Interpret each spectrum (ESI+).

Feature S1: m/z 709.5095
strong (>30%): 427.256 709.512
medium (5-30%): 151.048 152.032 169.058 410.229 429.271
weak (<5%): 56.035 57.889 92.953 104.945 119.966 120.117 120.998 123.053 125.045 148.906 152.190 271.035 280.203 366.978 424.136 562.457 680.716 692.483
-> Best ion formula, uncertain: C41H70N2NaO6+. Another ion of the same compound would help confirm this. Estimated probability 0.73. Retention time: 1121 s.
Annotated peaks: 151.048 C5H8N2NaO2+; 152.032 C5H7NNaO3+; 169.058 C5H10N2NaO3+; 427.256 C23H36N2NaO4+; 709.512 precursor

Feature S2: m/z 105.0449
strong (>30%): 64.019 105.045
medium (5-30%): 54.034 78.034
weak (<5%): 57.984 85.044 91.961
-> Best ion formula, uncertain: C6H5N2+. This scan alone may not settle the call. Estimated probability 0.86. Retention time: 1122 s.
Annotated peaks: 64.019 C4H2N+ (C2H3N lost); 78.034 C5H4N+ (HCN lost); 105.045 precursor

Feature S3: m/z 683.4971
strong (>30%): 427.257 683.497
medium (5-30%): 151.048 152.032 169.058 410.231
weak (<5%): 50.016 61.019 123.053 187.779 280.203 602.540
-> Ion C39H68N2NaO6+, likely [M+Na]+ of C39H68N2O6; structure open. Another ion of the same compound would help confirm this. Estimated probability 0.76. Retention time: 1133 s.
Annotated peaks: 151.048 C5H8N2NaO2+; 152.032 C5H7NNaO3+; 169.058 C5H10N2NaO3+; 410.231 C23H33NNaO4+; 427.257 C23H36N2NaO4+; 683.497 precursor

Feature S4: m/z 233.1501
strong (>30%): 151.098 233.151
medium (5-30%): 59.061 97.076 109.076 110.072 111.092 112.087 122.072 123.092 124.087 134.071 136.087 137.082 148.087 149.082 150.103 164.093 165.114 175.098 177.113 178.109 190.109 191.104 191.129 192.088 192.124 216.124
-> Best ion formula, uncertain: C11H17N6+. Another ion of the same compound would help confirm this. Estimated probability 0.76. Retention time: 1141 s.
Annotated peaks: 59.061 C2H7N2+ (C9H10N4 lost); 97.076 C5H9N2+ (C6H8N4 lost); 109.076 C6H9N2+ (C5H8N4 lost); 110.072 C5H8N3+ (C6H9N3 lost); 111.092 C6H11N2+ (C5H6N4 lost); 112.087 C5H10N3+ (C6H7N3 lost); 122.072 C6H8N3+ (C5H9N3 lost); 123.092 C7H11N2+ (C4H6N4 lost); 124.087 C6H10N3+ (C5H7N3 lost); 134.071 C7H8N3+ (C4H9N3 lost); 136.087 C7H10N3+ (C4H7N3 lost); 137.082 C6H9N4+ (C5H8N2 lost); 148.087 C8H10N3+ (C3H7N3 lost); 149.082 C7H9N4+ (C4H8N2 lost); 150.103 C8H12N3+ (C3H5N3 lost); 151.098 C7H11N4+ (C4H6N2 lost); 164.093 C7H10N5+ (C4H7N lost); 165.114 C8H13N4+ (C3H4N2 lost); 175.098 C9H11N4+ (C2H6N2 lost); 178.109 C8H12N5+ (C3H5N lost); 190.109 C9H12N5+ (C2H5N lost); 191.104 C8H11N6+ (C3H6 lost); 191.129 C10H15N4+ (CH2N2 lost); 192.124 C9H14N5+ (C2H3N lost); 233.151 precursor

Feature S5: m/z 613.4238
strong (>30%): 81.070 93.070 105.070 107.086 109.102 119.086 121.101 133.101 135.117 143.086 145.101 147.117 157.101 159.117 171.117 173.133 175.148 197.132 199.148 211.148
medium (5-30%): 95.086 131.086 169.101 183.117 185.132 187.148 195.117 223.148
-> Best ion formula, uncertain: C41H57O4+. Estimated probability 0.72. Retention time: 1150 s.
Annotated peaks: 81.070 C6H9+; 93.070 C7H9+; 95.086 C7H11+; 105.070 C8H9+; 107.086 C8H11+; 109.102 C8H13+; 119.086 C9H11+; 121.101 C9H13+; 131.086 C10H11+; 133.101 C10H13+; 135.117 C10H15+; 143.086 C11H11+; 145.101 C11H13+; 147.117 C11H15+; 157.101 C12H13+; 159.117 C12H15+; 169.101 C13H13+; 171.117 C13H15+; 173.133 C13H17+; 175.148 C13H19+; 183.117 C14H15+; 185.132 C14H17+; 187.148 C14H19+; 195.117 C15H15+; 197.132 C15H17+; 199.148 C15H19+; 211.148 C16H19+; 223.148 C17H19+

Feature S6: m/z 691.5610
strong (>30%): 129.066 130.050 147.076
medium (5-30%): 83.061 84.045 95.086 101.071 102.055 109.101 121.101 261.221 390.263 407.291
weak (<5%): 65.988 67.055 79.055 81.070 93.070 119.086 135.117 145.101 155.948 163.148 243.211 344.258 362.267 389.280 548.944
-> Ion C41H75N2O6+, likely [M+H]+ of C41H74N2O6; structure open. Estimated probability 0.82. Retention time: 1158 s.
Annotated peaks: 81.070 C6H9+; 83.061 C4H7N2+; 84.045 C4H6NO+; 95.086 C7H11+; 101.071 C4H9N2O+; 102.055 C4H8NO2+; 109.101 C8H13+; 121.101 C9H13+; 129.066 C5H9N2O2+; 130.050 C5H8NO3+; 135.117 C10H15+; 147.076 C5H11N2O3+; 261.221 C18H29O+; 407.291 C23H39N2O4+
Possible structures for C41H74N2O6 [M+H]+ (probability): CCCCCCCCC=CCCCCCCCC(=O)OC(CC=CCCCCCCCC(=O)NC(CCC(N)=O)C(=O)O)CCCCCC (in silico) 0.11; CCCCCCCCC=CCCCCCCCC(=O)OC(C=CCCCCCCCC)CCCCCCC(=O)NC(CCC(N)=O)C(=O)O (in silico) 0.10; other 0.79

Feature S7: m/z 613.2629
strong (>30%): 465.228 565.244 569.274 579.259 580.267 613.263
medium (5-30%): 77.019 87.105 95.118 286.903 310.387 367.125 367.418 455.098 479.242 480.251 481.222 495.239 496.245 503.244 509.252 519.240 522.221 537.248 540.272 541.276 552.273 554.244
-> Neutral losses: CO2 to 569.274, C5H8O4 to 481.222. Tentative formulas, best first: C27H42N4O10P+ 0.32. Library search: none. Retention time: 1182 s.

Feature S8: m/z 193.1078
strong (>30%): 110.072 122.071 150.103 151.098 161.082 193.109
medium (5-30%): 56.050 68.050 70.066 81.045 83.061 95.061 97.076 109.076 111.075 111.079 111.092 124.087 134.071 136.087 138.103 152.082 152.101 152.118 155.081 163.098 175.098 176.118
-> Best ion formula, uncertain: C9H13N4O+. Estimated probability 0.81. Retention time: 1184 s.
Annotated peaks: 56.050 C3H6N+ (C6H7N3O lost); 68.050 C4H6N+ (C5H7N3O lost); 70.066 C4H8N+ (C5H5N3O lost); 81.045 C4H5N2+ (C5H8N2O lost); 83.061 C4H7N2+ (C5H6N2O lost); 95.061 C5H7N2+ (C4H6N2O lost); 97.076 C5H9N2+ (C4H4N2O lost); 109.076 C6H9N2+ (C3H4N2O lost); 110.072 C5H8N3+ (C4H5NO lost); 111.092 C6H11N2+ (C3H2N2O lost); 122.071 C6H8N3+ (C3H5NO lost); 124.087 C6H10N3+ (C3H3NO lost); 134.071 C7H8N3+ (C2H5NO lost); 136.087 C7H10N3+ (C2H3NO lost); 138.103 C7H12N3+ (C2HNO lost); 150.103 C8H12N3+ (HNCO lost); 151.098 C7H11N4+ (C2H2O lost); 152.082 C7H10N3O+ (C2H3N lost); 161.082 C8H9N4+ (CH4O lost); 163.098 C8H11N4+ (CH2O lost); 175.098 C9H11N4+ (H2O lost); 193.109 precursor

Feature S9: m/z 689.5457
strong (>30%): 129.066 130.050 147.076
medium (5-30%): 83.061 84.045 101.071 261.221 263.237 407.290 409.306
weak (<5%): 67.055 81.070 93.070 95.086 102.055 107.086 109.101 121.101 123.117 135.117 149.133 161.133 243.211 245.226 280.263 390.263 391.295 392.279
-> Ion C41H73N2O6+, likely [M+H]+ of C41H72N2O6; structure open. Estimated probability 0.87. Retention time: 1196 s.
Annotated peaks: 81.070 C6H9+; 83.061 C4H7N2+; 84.045 C4H6NO+; 95.086 C7H11+; 101.071 C4H9N2O+; 102.055 C4H8NO2+; 129.066 C5H9N2O2+; 130.050 C5H8NO3+; 147.076 C5H11N2O3+; 261.221 C18H29O+; 263.237 C18H31O+; 407.290 C23H39N2O4+; 409.306 C23H41N2O4+
Possible structures for C41H72N2O6 [M+H]+ (probability): CCCCCC=CCC=CCCCCCCCC(=O)OC(CC=CCCCCCCCC(=O)NC(CCC(N)=O)C(=O)O)CCCCCC (in silico) 0.09; CCCCCC=CCC=CCCCCCCCC(=O)OC(C=CCCCCCCCC)CCCCCCC(=O)NC(CCC(N)=O)C(=O)O (in silico) 0.03; other 0.88

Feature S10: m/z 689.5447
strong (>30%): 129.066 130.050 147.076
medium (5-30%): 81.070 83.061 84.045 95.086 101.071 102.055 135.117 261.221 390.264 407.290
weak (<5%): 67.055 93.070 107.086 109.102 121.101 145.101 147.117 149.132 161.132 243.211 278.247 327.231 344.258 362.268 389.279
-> Ion C41H73N2O6+, likely [M+H]+ of C41H72N2O6; structure open. Likely class: Carboxylic acids and derivatives. Estimated probability 0.89. Retention time: 1216 s.
Annotated peaks: 81.070 C6H9+; 83.061 C4H7N2+; 84.045 C4H6NO+; 95.086 C7H11+; 101.071 C4H9N2O+; 102.055 C4H8NO2+; 121.101 C9H13+; 129.066 C5H9N2O2+; 130.050 C5H8NO3+; 135.117 C10H15+; 147.076 C5H11N2O3+; 243.211 C18H27+; 261.221 C18H29O+; 390.264 C23H36NO4+; 407.290 C23H39N2O4+
Possible structures for C41H72N2O6 [M+H]+ (probability): CCCCCCCCC=CCCCCCCCC(=O)OC(C)CCCC=CCC=CCCCCCCCC(=O)NC(CCC(N)=O)C(=O)O (in silico) 0.07; CCCCCC=CCC=CC(CCCCCCC(=O)NC(CCC(N)=O)C(=O)O)OC(=O)CCCCCCCC=CCCCCCCCC (in silico) 0.05; other 0.88

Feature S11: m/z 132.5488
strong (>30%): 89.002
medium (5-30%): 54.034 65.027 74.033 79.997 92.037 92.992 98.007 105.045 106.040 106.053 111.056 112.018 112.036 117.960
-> No formula scored well. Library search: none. Retention time: 1239 s.

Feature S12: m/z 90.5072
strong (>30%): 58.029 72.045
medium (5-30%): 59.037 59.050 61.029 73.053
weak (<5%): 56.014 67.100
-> No formula scored well. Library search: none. Retention time: 1252 s.

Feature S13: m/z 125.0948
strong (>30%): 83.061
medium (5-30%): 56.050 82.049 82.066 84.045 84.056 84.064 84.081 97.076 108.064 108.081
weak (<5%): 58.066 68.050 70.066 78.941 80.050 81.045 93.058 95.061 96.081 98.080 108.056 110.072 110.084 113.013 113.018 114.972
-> Fragments with one fitting formula: 97.076 C5H9N2+, 84.081 C5H10N+, 84.056 C3H6N3+, 83.061 C4H7N2+, 82.066 C5H8N+, 56.050 C3H6N+. No formula scored well. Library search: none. Retention time: 1258 s.

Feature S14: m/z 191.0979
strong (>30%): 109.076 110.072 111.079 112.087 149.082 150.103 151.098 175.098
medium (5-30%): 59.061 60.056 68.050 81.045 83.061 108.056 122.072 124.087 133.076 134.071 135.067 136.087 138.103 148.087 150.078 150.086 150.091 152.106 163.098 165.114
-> Fragments with one fitting formula: 112.087 C5H10N3+, 83.061 C4H7N2+, 68.050 C4H6N+, 59.061 C2H7N2+. No formula scored well. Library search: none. Retention time: 1352 s.

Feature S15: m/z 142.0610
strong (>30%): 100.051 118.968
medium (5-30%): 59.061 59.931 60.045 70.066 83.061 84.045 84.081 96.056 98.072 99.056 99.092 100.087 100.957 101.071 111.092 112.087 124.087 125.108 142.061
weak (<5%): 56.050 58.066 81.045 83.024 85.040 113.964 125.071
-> Ion C5H8N3O2+, likely [M+H]+ of C5H7N3O2; structure open. Retention time: 1354 s.

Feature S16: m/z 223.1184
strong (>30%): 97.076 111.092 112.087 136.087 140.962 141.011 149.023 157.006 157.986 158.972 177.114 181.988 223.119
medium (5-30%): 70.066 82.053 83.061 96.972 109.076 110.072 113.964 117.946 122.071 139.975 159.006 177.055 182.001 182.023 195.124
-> Neutral losses: CO to 195.124, CH2O2 to 177.114. Fragments with one fitting formula: 136.087 C7H10N3+, 122.071 C6H8N3+, 112.087 C5H10N3+, 111.092 C6H11N2+, 110.072 C5H8N3+, 109.076 C6H9N2+, 97.076 C5H9N2+, 83.061 C4H7N2+, 70.066 C4H8N+. Commonly read as 110.072 (histidine immonium), 70.066 (proline immonium), though other structures fit. No formula scored well. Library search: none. Retention time: 1360 s.

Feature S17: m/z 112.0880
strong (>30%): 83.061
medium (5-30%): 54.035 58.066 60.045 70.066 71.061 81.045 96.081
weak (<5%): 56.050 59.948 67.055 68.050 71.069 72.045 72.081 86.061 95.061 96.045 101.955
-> Ion C5H10N3+, likely [M+H]+ of C5H9N3; structure open. Estimated probability 0.76. Retention time: 1405 s.
Annotated peaks: 54.035 C3H4N+ (C2H6N2 lost); 58.066 C3H8N+ (C2H2N2 lost); 70.066 C4H8N+ (CH2N2 lost); 71.061 C3H7N2+ (C2H3N lost); 72.081 C4H10N+ (CN2 lost); 81.045 C4H5N2+ (CH5N lost); 83.061 C4H7N2+ (CH3N lost); 95.061 C5H7N2+ (NH3 lost)
Possible structures for C5H9N3 [M+H]+ (probability): Betazole, NCCc1ccn[nH]1 0.10; N-methyl-1,2-dihydropyrimidin-6-amine, CNC1=CC=NCN1 0.03; other 0.87

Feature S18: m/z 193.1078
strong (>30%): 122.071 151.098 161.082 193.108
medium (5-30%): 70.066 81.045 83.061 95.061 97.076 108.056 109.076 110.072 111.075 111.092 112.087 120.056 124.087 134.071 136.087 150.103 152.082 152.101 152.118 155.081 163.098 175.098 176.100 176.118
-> Best ion formula, uncertain: C9H13N4O+. Estimated probability 0.81. Retention time: 1409 s.
Annotated peaks: 70.066 C4H8N+ (C5H5N3O lost); 81.045 C4H5N2+ (C5H8N2O lost); 83.061 C4H7N2+ (C5H6N2O lost); 95.061 C5H7N2+ (C4H6N2O lost); 97.076 C5H9N2+ (C4H4N2O lost); 108.056 C5H6N3+ (C4H7NO lost); 109.076 C6H9N2+ (C3H4N2O lost); 110.072 C5H8N3+ (C4H5NO lost); 111.092 C6H11N2+ (C3H2N2O lost); 112.087 C5H10N3+ (C4H3NO lost); 120.056 C6H6N3+ (C3H7NO lost); 122.071 C6H8N3+ (C3H5NO lost); 124.087 C6H10N3+ (C3H3NO lost); 134.071 C7H8N3+ (C2H5NO lost); 136.087 C7H10N3+ (C2H3NO lost); 150.103 C8H12N3+ (HNCO lost); 151.098 C7H11N4+ (C2H2O lost); 152.082 C7H10N3O+ (C2H3N lost); 161.082 C8H9N4+ (CH4O lost); 163.098 C8H11N4+ (CH2O lost); 175.098 C9H11N4+ (H2O lost); 193.108 precursor

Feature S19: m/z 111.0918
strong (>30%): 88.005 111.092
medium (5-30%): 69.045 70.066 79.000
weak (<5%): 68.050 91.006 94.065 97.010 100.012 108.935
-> Composition C6H11N2+; not identified further. Retention time: 1415 s.

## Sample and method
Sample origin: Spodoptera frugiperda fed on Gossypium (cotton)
Acquired on: Q Exactive
Preparation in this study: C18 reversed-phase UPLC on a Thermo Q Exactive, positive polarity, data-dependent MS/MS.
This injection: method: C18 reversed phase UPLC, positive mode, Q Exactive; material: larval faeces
Project: Massive Cotton pos gutcontent faeces
